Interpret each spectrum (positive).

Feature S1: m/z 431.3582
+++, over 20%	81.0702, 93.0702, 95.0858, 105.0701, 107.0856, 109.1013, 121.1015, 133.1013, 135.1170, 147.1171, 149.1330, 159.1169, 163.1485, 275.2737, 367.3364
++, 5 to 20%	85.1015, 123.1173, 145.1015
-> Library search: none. No confident formula. By mass alone: 163.1485 C12H19+, 159.1169 C12H15+, 149.1330 C11H17+, 147.1171 C11H15+, 145.1015 C11H13+, 135.1170 C10H15+, 133.1013 C10H13+, 123.1173 C9H15+, 121.1015 C9H13+, 109.1013 C8H13+, 107.0856 C8H11+, 105.0701 C8H9+, 95.0858 C7H11+, 93.0702 C7H9+, 85.1015 C6H13+, 81.0702 C6H9+. Observed at 383 s.

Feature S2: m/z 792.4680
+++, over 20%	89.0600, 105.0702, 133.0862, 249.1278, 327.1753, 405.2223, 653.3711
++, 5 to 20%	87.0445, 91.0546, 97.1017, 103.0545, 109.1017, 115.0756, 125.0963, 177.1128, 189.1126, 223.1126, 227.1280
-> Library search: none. No confident formula. By mass alone: 133.0862 C6H13O3+, 115.0756 C6H11O2+, 109.1017 C8H13+, 105.0702 C8H9+, 103.0545 C8H7+, 97.1017 C7H13+, 91.0546 C7H7+, 89.0600 C4H9O2+, 87.0445 C4H7O2+. Observed at 357 s.

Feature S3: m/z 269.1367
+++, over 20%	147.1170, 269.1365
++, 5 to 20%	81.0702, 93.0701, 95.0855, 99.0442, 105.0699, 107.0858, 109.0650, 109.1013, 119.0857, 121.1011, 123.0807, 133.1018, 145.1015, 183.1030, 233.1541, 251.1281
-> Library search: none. Tentative formulas, best first: C12H22NaO5+ (86% of fragment height); C18H21S+ (59% of fragment height). By mass alone: 147.1170 C11H15+, 145.1015 C11H13+, 133.1018 C10H13+, 123.0807 C8H11O+, 121.1011 C9H13+, 119.0857 C9H11+, 109.1013 C8H13+, 109.0650 C7H9O+, 107.0858 C8H11+, 105.0699 C8H9+, 99.0442 C5H7O2+, 95.0855 C7H11+, 93.0701 C7H9+, 81.0702 C6H9+. Observed at 199 s.

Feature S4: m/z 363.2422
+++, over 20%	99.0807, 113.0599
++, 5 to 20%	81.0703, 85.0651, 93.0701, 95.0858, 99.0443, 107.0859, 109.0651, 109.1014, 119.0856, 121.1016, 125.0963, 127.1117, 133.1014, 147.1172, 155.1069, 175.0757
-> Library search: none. No confident formula. By mass alone: 155.1069 C9H15O2+, 147.1172 C11H15+, 133.1014 C10H13+, 127.1117 C8H15O+, 121.1016 C9H13+, 119.0856 C9H11+, 113.0599 C6H9O2+, 109.1014 C8H13+, 109.0651 C7H9O+, 107.0859 C8H11+, 99.0807 C6H11O+, 99.0443 C5H7O2+, 95.0858 C7H11+, 93.0701 C7H9+, 85.0651 C5H9O+, 81.0703 C6H9+. Observed at 266 s.

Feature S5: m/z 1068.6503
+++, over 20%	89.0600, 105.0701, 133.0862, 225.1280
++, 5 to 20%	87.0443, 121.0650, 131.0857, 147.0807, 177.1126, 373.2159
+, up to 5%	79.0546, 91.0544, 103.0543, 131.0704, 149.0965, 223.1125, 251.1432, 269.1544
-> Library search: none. No confident formula. By mass alone: 133.0862 C6H13O3+, 131.0857 C10H11+, 121.0650 C8H9O+, 105.0701 C8H9+, 89.0600 C4H9O2+, 87.0443 C4H7O2+. Observed at 364 s.

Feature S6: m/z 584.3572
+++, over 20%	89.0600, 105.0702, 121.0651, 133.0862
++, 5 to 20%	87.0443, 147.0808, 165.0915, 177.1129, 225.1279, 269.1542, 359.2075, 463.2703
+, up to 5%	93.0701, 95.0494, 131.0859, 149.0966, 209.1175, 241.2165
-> Tentative composition C29H55KNO8+. Another ion of the same compound would help confirm this. (p = 0.80). Observed at 374 s.
Peak assignments: m/z 87.0443 C4H7O2+; m/z 105.0702 C8H9+; m/z 121.0651 C8H9O+; m/z 131.0859 C10H11+; m/z 147.0808 C10H11O+; m/z 165.0915 C10H13O2+; m/z 209.1175 C12H17O3+; m/z 225.1279 C16H17O+; m/z 269.1542 C18H21O2+; m/z 359.2075 C18H31O7+; m/z 463.2703 C24H42KNO5+•

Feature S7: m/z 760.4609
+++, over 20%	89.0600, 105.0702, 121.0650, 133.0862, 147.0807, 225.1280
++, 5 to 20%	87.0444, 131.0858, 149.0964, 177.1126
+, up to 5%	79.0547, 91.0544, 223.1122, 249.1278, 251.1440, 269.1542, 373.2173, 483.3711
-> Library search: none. No confident formula. By mass alone: 149.0964 C10H13O+, 133.0862 C6H13O3+, 131.0858 C10H11+, 121.0650 C8H9O+, 105.0702 C8H9+, 89.0600 C4H9O2+, 87.0444 C4H7O2+. Observed at 368 s.

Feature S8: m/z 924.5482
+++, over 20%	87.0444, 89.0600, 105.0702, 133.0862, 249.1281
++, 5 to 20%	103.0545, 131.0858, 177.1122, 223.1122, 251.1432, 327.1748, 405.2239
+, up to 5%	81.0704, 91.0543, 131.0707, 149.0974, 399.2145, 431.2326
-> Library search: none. No confident formula. By mass alone: 133.0862 C6H13O3+, 131.0858 C10H11+, 105.0702 C8H9+, 103.0545 C8H7+, 89.0600 C4H9O2+, 87.0444 C4H7O2+. Observed at 355 s.

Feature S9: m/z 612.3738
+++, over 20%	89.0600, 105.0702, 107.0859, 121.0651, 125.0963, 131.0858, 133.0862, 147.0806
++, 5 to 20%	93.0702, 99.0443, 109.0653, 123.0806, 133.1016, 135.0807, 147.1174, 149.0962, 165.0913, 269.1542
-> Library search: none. Tentative formulas, best first: C32H54NO10+ (100% of fragment height). By mass alone: 149.0962 C10H13O+, 147.1174 C11H15+, 135.0807 C9H11O+, 133.1016 C10H13+, 133.0862 C6H13O3+, 131.0858 C10H11+, 123.0806 C8H11O+, 121.0651 C8H9O+, 109.0653 C7H9O+, 107.0859 C8H11+, 105.0702 C8H9+, 99.0443 C5H7O2+, 93.0702 C7H9+, 89.0600 C4H9O2+. Observed at 316 s.

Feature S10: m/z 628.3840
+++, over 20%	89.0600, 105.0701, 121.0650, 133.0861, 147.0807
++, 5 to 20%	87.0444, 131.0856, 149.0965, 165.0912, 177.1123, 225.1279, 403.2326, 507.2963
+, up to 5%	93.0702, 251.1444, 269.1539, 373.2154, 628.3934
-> Tentative composition C36H54NO8+. (p = 0.78). Observed at 370 s.
Peak assignments: m/z 87.0444 C4H7O2+; m/z 105.0701 C8H9+; m/z 121.0650 C8H9O+; m/z 131.0856 C10H11+; m/z 147.0807 C10H11O+; m/z 149.0965 C10H13O+; m/z 165.0912 C10H13O2+; m/z 225.1279 C16H17O+; m/z 269.1539 C18H21O2+; m/z 403.2326 C20H35O8+; m/z 507.2963 C28H43O8+

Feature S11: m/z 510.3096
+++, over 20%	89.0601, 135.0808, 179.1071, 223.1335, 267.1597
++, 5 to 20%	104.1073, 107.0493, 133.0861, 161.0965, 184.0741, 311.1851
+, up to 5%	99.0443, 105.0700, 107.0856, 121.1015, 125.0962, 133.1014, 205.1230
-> Tentatively CC(C)(c1ccc(OCCOCCOCCO)cc1)c1ccc(OCCOCCOCCO)cc1 or a related isomer (C27H40O8, [M+NH4]+). (p = 0.51). Observed at 274 s.
Chance of each structure for C27H40O8 [M+NH4]+: 35% CC(C)(c1ccc(OCCOCCOCCO)cc1)c1ccc(OCCOCCOCCO)cc1; 65% none of these
Peak assignments: m/z 99.0443 C5H7O2+; m/z 105.0700 C8H9+; m/z 107.0493 C7H7O+; m/z 107.0856 C8H11+; m/z 121.1015 C9H13+; m/z 133.1014 C10H13+; m/z 135.0808 C9H11O+; m/z 161.0965 C11H13O+; m/z 179.1071 C11H15O2+; m/z 184.0741 C9H12O4+•; m/z 205.1230 C13H17O2+; m/z 223.1335 C13H19O3+; m/z 267.1597 C15H23O4+; m/z 311.1851 C17H27O5+

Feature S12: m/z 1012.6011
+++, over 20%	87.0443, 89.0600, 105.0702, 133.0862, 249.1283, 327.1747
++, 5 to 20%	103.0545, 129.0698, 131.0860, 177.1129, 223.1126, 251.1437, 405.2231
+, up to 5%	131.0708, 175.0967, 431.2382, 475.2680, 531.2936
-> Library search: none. No confident formula. By mass alone: 133.0862 C6H13O3+, 131.0860 C10H11+, 129.0698 C10H9+, 105.0702 C8H9+, 103.0545 C8H7+, 89.0600 C4H9O2+, 87.0443 C4H7O2+. Observed at 354 s.

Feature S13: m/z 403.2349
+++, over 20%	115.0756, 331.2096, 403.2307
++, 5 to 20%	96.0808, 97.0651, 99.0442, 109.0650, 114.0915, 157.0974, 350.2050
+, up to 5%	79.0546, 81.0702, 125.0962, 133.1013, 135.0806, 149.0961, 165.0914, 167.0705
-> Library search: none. No confident formula. By mass alone: 157.0974 C7H13N2O2+, 149.0961 C10H13O+, 135.0806 C9H11O+, 133.1013 C10H13+, 115.0756 C6H11O2+, 114.0915 C6H12NO+, 109.0650 C7H9O+, 99.0442 C5H7O2+, 97.0651 C6H9O+, 96.0808 C6H10N+, 81.0702 C6H9+, 79.0546 C6H7+. Observed at 225 s.

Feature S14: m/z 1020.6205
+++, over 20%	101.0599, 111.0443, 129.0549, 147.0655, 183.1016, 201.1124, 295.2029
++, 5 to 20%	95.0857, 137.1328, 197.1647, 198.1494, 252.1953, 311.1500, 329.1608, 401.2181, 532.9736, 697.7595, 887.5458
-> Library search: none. No confident formula. By mass alone: 147.0655 C6H11O4+, 137.1328 C10H17+, 129.0549 C6H9O3+, 111.0443 C6H7O2+, 101.0599 C5H9O2+, 95.0857 C7H11+. Observed at 352 s.

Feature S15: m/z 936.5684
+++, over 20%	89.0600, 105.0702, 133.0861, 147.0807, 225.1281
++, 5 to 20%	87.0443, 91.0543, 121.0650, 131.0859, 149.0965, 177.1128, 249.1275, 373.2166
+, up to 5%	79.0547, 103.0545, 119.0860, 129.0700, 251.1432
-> Tentative composition C50H82NO15+. (p = 0.53). Observed at 364 s.
Peak assignments: m/z 79.0547 C6H7+; m/z 87.0443 C4H7O2+; m/z 89.0600 C4H9O2+; m/z 91.0543 C7H7+; m/z 103.0545 C8H7+; m/z 105.0702 C8H9+; m/z 119.0860 C9H11+; m/z 121.0650 C8H9O+; m/z 131.0859 C10H11+; m/z 133.0861 C6H13O3+; m/z 147.0807 C10H11O+; m/z 149.0965 C10H13O+; m/z 177.1128 C8H17O4+; m/z 225.1281 C16H17O+; m/z 249.1275 C18H17O+; m/z 251.1432 C18H19O+; m/z 373.2166 C26H29O2+

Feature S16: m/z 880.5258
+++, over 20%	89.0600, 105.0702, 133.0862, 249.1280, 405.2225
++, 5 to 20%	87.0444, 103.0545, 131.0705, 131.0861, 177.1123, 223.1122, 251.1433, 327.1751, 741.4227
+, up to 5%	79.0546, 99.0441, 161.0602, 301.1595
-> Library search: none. No confident formula. By mass alone: 133.0862 C6H13O3+, 131.0861 C10H11+, 131.0705 C6H11O3+, 105.0702 C8H9+, 103.0545 C8H7+, 89.0600 C4H9O2+, 87.0444 C4H7O2+. Observed at 356 s.

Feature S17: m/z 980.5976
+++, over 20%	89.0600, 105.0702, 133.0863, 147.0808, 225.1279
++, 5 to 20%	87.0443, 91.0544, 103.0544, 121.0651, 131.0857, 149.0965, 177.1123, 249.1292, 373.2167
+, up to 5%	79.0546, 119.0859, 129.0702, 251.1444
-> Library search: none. No confident formula. By mass alone: 149.0965 C10H13O+, 133.0863 C6H13O3+, 131.0857 C10H11+, 121.0651 C8H9O+, 105.0702 C8H9+, 103.0544 C8H7+, 91.0544 C7H7+, 89.0600 C4H9O2+, 87.0443 C4H7O2+. Observed at 364 s.

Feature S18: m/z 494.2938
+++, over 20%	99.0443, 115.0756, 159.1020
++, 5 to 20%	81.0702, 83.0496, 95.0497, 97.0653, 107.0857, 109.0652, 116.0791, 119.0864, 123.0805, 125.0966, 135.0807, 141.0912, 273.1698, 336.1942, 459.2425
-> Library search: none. Tentative formulas, best first: C27H44NO5S+ (87% of fragment height). By mass alone: 159.1020 C8H15O3+, 141.0912 C8H13O2+, 135.0807 C9H11O+, 123.0805 C8H11O+, 119.0864 C9H11+, 115.0756 C6H11O2+, 109.0652 C7H9O+, 107.0857 C8H11+, 99.0443 C5H7O2+, 97.0653 C6H9O+, 95.0497 C6H7O+, 83.0496 C5H7O+, 81.0702 C6H9+. Observed at 274 s.

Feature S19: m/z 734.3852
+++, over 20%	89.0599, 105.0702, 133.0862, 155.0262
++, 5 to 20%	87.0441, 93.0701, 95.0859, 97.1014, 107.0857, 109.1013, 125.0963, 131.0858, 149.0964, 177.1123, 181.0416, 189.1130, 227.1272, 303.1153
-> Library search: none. No confident formula. By mass alone: 149.0964 C10H13O+, 133.0862 C6H13O3+, 131.0858 C10H11+, 109.1013 C8H13+, 107.0857 C8H11+, 105.0702 C8H9+, 97.1014 C7H13+, 95.0859 C7H11+, 93.0701 C7H9+, 89.0599 C4H9O2+, 87.0441 C4H7O2+. Observed at 334 s.

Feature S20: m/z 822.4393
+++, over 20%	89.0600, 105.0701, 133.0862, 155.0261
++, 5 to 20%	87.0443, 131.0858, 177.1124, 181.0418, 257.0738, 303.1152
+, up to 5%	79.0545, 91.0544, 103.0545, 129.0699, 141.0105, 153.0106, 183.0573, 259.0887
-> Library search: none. No confident formula. By mass alone: 133.0862 C6H13O3+, 131.0858 C10H11+, 105.0701 C8H9+, 89.0600 C4H9O2+, 87.0443 C4H7O2+. Observed at 333 s.

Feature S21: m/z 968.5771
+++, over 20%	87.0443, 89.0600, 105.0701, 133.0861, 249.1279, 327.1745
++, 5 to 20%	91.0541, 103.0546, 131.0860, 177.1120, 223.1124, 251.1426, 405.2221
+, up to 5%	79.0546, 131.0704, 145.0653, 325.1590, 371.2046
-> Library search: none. No confident formula. By mass alone: 133.0861 C6H13O3+, 131.0860 C10H11+, 105.0701 C8H9+, 103.0546 C8H7+, 91.0541 C7H7+, 89.0600 C4H9O2+, 87.0443 C4H7O2+. Observed at 354 s.

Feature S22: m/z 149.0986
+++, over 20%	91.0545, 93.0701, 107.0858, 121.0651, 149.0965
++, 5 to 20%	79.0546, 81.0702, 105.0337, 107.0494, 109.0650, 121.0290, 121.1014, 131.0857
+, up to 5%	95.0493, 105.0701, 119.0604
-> Likely formula C10H12O ([M+H]+, ion C10H13O+). (p = 0.78). Observed at 320 s.
Peak assignments: m/z 79.0546 C6H7+; m/z 81.0702 C6H9+; m/z 91.0545 C7H7+; m/z 93.0701 C7H9+; m/z 105.0337 C7H5O+; m/z 107.0494 C7H7O+; m/z 107.0858 C8H11+; m/z 109.0650 C7H9O+; m/z 121.0651 C8H9O+; m/z 121.1014 C9H13+; m/z 131.0857 C10H11+; m/z 149.0965 C10H13O+ precursor

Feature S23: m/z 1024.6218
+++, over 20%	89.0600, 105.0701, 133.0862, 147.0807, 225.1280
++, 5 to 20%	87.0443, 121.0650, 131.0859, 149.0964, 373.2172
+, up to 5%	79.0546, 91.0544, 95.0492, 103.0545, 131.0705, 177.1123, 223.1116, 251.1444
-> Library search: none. No confident formula. By mass alone: 149.0964 C10H13O+, 133.0862 C6H13O3+, 131.0859 C10H11+, 121.0650 C8H9O+, 105.0701 C8H9+, 89.0600 C4H9O2+, 87.0443 C4H7O2+. Observed at 364 s.

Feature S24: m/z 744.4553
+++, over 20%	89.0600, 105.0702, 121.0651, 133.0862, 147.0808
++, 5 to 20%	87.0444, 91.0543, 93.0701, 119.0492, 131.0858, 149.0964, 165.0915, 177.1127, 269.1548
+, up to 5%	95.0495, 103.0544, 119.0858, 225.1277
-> Likely formula C38H62O13 ([M+NH4]+, ion C38H66NO13+). (p = 0.89). Observed at 315 s.
Peak assignments: m/z 87.0444 C4H7O2+; m/z 89.0600 C4H9O2+; m/z 91.0543 C7H7+; m/z 93.0701 C7H9+; m/z 95.0495 C6H7O+; m/z 103.0544 C8H7+; m/z 105.0702 C8H9+; m/z 119.0492 C8H7O+; m/z 119.0858 C9H11+; m/z 121.0651 C8H9O+; m/z 131.0858 C10H11+; m/z 133.0862 C6H13O3+; m/z 147.0808 C10H11O+; m/z 149.0964 C10H13O+; m/z 165.0915 C10H13O2+; m/z 177.1127 C8H17O4+; m/z 225.1277 C16H17O+; m/z 269.1548 C18H21O2+

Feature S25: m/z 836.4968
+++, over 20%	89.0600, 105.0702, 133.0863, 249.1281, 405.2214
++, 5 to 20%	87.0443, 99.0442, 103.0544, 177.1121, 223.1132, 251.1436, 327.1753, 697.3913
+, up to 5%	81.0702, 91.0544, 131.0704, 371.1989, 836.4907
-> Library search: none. No confident formula. By mass alone: 133.0863 C6H13O3+, 105.0702 C8H9+, 103.0544 C8H7+, 99.0442 C5H7O2+, 89.0600 C4H9O2+, 87.0443 C4H7O2+. Observed at 356 s.

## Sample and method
Species named by the depositors: Homo sapiens
MS platform: Q Exactive
Sample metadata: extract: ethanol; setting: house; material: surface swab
Data set: Homechem LCMS data
Keywords: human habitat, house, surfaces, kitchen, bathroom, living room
